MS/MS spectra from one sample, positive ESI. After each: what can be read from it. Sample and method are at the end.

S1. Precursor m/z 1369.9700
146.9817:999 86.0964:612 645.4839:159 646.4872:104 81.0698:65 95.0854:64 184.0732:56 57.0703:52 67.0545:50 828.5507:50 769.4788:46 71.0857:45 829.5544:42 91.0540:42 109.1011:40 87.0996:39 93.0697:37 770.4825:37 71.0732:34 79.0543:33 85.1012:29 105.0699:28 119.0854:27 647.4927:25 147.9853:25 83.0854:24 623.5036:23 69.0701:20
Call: Fragments with one fitting formula: 95.0854 C7H11+, 86.0964 C5H12N+, 81.0698 C6H9+, 67.0545 C5H7+, 57.0703 C4H9+. RT 5.7 min.

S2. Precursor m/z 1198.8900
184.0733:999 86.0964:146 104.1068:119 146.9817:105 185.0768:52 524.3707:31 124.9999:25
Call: Fragments with one fitting formula: 104.1068 C5H14NO+, 86.0964 C5H12N+. RT 5.4 min.

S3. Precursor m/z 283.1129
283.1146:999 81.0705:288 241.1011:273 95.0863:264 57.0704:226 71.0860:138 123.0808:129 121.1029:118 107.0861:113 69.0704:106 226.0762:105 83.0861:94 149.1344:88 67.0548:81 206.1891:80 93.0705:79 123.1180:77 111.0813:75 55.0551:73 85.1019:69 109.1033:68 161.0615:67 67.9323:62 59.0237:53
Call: Formula candidates: C21H15O+ (score 0.20, explains 79%). Losses from the precursor: C2H2O to 241.1011. Fragments with one fitting formula: 123.0808 C8H11O+, 111.0813 C7H11O+, 107.0861 C8H11+, 95.0863 C7H11+, 93.0705 C7H9+, 85.1019 C6H13+, 83.0861 C6H11+, 81.0705 C6H9+, 71.0860 C5H11+, 69.0704 C5H9+, 67.0548 C5H7+, 57.0704 C4H9+, 55.0551 C4H7+. RT 2.5 min.

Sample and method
Sample origin: Homo sapiens
Instrument: Q Exactive
Preparation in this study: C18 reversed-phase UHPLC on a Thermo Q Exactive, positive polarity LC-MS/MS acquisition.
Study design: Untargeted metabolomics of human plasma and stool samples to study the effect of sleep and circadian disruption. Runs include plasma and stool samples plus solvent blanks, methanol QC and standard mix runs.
Method: C18 RP-UHPLC, positive mode, Q Exactive
Material: blood plasma
Study: ONR HumanStudy
Tags: Sleep
MassIVE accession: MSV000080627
